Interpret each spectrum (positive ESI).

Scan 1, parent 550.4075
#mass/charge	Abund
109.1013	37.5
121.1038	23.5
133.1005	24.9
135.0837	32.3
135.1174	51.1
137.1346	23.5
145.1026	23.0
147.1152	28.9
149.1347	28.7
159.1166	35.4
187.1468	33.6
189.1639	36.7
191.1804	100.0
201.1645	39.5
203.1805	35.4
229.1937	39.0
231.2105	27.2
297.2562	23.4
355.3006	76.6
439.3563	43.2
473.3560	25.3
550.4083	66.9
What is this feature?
Tentative composition C32H56NO6+. Eluted at 702 s.

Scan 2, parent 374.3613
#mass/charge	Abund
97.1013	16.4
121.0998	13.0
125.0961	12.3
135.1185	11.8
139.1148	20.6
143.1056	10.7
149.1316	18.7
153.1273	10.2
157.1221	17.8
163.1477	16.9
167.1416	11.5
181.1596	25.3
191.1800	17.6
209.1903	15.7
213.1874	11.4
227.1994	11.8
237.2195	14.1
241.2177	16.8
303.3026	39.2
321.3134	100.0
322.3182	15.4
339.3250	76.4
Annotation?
Tentative formulas, best first: C22H48NO3+, score 0.62. If C22H48NO3+: assigned ions: 339.3250 C22H43O2+, 321.3134 C22H41O+, 303.3026 C22H39+, 167.1416 C11H19O+, 163.1477 C12H19+, 143.1056 C8H15O2+, 125.0961 C8H13O+, 97.1013 C7H13+. Eluted at 697 s.

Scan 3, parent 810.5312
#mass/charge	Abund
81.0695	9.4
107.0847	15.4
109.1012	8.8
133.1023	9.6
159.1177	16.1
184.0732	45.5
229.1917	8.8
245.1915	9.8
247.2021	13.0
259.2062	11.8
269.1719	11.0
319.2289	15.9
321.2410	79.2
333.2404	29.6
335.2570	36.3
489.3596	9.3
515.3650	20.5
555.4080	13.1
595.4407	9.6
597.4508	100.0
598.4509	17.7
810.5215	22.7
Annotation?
Small ions: 109.1012 C8H13+, 107.0847 C8H11+, 81.0695 C6H9+. Eluted at 709 s.

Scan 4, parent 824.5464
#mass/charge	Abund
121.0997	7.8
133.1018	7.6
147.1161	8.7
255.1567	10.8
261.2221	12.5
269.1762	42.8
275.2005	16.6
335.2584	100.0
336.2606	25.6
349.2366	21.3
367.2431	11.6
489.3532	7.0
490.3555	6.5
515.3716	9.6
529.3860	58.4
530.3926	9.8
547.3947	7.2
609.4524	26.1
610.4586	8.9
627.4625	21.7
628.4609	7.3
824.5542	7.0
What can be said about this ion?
No confident match or formula. Eluted at 693 s.

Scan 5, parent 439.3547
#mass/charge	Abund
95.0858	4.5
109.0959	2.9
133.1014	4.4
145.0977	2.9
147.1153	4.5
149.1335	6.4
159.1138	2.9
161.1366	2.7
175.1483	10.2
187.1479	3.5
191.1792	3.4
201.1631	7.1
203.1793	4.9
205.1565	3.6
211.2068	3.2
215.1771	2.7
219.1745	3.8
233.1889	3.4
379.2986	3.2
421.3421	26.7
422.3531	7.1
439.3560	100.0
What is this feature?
Ion formula C30H47O2+; adduct and structure open. Eluted at 692 s.

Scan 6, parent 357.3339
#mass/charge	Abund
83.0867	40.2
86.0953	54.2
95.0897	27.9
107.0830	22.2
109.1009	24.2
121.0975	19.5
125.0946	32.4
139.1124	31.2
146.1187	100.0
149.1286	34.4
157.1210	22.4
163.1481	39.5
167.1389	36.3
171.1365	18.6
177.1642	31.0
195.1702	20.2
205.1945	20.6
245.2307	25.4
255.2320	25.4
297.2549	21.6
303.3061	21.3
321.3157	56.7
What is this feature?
Small ions: 109.1009 C8H13+, 86.0953 C5H12N+. Eluted at 701 s.

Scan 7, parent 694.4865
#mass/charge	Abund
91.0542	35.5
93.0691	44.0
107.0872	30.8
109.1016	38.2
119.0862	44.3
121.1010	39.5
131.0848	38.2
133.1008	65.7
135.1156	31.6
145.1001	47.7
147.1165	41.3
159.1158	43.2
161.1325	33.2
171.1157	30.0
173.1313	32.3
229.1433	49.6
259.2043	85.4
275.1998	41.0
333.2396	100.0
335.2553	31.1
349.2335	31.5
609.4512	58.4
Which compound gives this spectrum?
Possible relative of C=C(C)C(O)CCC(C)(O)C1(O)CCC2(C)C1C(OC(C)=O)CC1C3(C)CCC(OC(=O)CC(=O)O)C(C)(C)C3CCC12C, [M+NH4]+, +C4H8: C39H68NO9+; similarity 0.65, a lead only. Small ions: 173.1313 C13H17+, 171.1157 C13H15+, 159.1158 C12H15+, 145.1001 C11H13+, 131.0848 C10H11+, 93.0691 C7H9+, 91.0542 C7H7+. Eluted at 705 s.

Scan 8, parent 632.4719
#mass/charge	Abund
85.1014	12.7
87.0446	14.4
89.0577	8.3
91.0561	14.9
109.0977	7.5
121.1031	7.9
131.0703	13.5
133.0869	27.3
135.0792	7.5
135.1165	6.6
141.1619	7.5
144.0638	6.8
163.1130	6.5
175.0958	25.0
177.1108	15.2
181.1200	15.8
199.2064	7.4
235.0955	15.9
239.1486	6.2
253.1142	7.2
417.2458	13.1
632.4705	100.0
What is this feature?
Small ions: 144.0638 C6H10NO3+, 141.1619 C10H21+, 85.1014 C6H13+. Eluted at 708 s.

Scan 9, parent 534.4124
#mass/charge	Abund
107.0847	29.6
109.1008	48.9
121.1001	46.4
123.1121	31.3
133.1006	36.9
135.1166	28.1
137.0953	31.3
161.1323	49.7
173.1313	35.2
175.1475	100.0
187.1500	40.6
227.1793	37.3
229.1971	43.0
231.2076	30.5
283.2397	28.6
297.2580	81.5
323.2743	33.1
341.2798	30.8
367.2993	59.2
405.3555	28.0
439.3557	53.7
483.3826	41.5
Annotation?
Tentative composition C32H56NO5+. Eluted at 707 s.

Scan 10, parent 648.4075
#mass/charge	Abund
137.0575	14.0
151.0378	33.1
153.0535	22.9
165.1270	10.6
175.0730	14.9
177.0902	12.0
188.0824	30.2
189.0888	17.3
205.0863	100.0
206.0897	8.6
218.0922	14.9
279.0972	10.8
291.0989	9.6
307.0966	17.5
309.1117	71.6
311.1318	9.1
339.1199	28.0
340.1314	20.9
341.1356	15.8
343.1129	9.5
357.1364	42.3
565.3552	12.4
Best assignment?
Small ions: 165.1270 C11H17O+, 153.0535 C8H9O3+. Eluted at 710 s.

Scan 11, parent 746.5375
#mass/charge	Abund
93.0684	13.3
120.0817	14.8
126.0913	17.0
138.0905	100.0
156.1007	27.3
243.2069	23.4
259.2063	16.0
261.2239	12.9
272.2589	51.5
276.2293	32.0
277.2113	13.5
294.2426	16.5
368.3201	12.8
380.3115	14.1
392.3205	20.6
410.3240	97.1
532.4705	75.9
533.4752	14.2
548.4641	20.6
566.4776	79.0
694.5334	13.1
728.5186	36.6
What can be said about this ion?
Tentatively the lipid HexCer 34:2;O5 (C40H75NO11, [M+H]+). Eluted at 706 s.
Fragment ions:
93.0684: C7H9+
126.0913: C7H12NO+
138.0905: C8H12NO+
156.1007: C8H14NO2+
276.2293: C18H30NO+
380.3115: C23H42NO3+
410.3240: C24H44NO4+
532.4705: C34H62NO3+
548.4641: C34H62NO4+ (C6H14O7 lost)

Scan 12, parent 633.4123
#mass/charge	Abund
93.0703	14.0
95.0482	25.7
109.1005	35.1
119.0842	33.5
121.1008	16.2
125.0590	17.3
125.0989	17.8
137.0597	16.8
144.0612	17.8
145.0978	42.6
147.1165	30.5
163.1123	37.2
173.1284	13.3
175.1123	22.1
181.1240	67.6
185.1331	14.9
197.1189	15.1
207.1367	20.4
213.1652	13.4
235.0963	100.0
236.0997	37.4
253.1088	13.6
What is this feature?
Small ions: 125.0590 C7H9O2+, 119.0842 C9H11+, 109.1005 C8H13+. Eluted at 701 s.

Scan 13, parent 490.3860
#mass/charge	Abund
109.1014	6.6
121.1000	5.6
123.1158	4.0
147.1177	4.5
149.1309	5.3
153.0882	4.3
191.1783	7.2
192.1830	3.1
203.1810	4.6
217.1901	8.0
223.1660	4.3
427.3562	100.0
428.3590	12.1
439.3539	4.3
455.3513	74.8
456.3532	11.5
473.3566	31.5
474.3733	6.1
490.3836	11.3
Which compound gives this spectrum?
Ion formula C30H52NO4+; adduct and structure open. A better scan would help confirm this. Eluted at 712 s.

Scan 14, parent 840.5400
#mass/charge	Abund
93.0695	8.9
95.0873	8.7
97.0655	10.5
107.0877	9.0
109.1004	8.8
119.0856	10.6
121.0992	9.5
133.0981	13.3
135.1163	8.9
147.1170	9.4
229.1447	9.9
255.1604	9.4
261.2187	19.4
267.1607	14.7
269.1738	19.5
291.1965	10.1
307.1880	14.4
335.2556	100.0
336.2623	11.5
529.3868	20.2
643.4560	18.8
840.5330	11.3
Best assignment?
Small ions: 109.1004 C8H13+, 93.0695 C7H9+. Eluted at 697 s.

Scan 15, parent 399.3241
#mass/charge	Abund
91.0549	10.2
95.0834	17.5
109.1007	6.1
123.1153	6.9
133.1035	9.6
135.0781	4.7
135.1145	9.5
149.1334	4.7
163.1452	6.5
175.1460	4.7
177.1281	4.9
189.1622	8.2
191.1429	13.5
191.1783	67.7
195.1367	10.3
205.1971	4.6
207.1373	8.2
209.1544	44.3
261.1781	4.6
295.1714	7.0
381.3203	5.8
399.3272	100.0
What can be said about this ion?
Small ions: 123.1153 C9H15+, 109.1007 C8H13+. Eluted at 695 s.

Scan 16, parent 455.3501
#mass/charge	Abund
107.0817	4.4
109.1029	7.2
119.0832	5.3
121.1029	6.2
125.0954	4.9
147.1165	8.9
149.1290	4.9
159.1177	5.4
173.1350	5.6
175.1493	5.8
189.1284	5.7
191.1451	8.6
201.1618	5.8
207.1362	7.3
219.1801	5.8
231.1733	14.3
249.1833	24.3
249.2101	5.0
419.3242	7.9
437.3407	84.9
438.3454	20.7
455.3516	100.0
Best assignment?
Small ions: 125.0954 C8H13O+. Eluted at 704 s.

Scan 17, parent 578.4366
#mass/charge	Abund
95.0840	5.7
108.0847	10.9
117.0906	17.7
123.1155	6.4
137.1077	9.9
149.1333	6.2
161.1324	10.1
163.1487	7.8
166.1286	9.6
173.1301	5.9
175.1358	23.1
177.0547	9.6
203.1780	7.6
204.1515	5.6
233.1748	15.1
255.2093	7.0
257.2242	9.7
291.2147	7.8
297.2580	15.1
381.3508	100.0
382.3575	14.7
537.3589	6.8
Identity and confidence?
Small ions: 123.1155 C9H15+, 117.0906 C6H13O2+, 95.0840 C7H11+. Eluted at 691 s.

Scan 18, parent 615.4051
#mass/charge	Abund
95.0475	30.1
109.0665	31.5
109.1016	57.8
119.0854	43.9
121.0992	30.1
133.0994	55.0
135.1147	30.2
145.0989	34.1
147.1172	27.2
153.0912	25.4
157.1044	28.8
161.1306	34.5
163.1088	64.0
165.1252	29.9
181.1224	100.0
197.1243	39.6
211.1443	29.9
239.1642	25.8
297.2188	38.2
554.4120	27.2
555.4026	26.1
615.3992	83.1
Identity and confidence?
Small ions: 119.0854 C9H11+. Eluted at 700 s.

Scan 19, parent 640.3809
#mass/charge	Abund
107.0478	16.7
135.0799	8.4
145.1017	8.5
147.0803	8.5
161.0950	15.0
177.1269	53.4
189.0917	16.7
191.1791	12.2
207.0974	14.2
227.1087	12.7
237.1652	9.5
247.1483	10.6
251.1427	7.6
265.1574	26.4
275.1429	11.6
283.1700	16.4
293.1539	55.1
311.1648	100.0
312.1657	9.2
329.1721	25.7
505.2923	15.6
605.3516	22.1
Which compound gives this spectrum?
Small ions: 135.0799 C9H11O+. Eluted at 702 s.

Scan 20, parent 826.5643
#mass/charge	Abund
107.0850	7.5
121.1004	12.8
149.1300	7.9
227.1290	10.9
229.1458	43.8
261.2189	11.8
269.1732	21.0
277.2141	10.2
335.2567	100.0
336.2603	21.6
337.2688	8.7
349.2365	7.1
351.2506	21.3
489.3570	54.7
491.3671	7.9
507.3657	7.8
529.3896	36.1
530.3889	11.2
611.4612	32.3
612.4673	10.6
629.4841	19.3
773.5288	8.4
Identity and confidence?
Small ions: 107.0850 C8H11+. Eluted at 708 s.

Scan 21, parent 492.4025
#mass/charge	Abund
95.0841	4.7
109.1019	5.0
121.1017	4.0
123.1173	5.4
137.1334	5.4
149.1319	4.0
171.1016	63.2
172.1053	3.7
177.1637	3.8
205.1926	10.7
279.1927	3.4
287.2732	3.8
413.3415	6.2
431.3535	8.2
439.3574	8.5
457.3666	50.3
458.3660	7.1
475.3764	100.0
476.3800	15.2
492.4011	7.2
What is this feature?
Tentative composition C30H54NO4+. Another ion of the same compound would help confirm this. Eluted at 695 s.
Fragment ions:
95.0841: C7H11+
205.1926: C15H25+
457.3666: C30H49O3+ (H2O + NH3 lost)
475.3764: C30H51O4+ (NH3 lost)
492.4011: C30H54NO4+ precursor

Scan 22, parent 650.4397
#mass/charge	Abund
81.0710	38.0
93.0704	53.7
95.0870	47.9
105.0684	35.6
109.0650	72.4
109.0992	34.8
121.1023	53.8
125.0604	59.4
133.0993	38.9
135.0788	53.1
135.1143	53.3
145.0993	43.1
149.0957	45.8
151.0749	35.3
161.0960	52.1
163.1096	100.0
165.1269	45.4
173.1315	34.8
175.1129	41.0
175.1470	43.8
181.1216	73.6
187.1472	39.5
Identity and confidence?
Small ions: 173.1315 C13H17+, 165.1269 C11H17O+, 151.0749 C9H11O2+, 149.0957 C10H13O+, 145.0993 C11H13+, 105.0684 C8H9+. Eluted at 693 s.

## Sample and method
Species: Euphorbia lagascae
Instrument: maXis
Study design: Pooled ethyl acetate extracts of 43 Euphorbia species from a botanical garden greenhouse were profiled by LC-MS/MS to compare specialized metabolite diversity across species and subgeneric clades. The design is a species survey with one pooled extract per species.
Sample: material: whole plant, pooled specimens; setting: botanical garden greenhouse; method: LC-MS/MS reverse phase C18, ESI positive, qTOF maXis II; extract: ethyl acetate then acetonitrile
Study: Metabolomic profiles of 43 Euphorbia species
Tags: Euphorbia, LC-MS
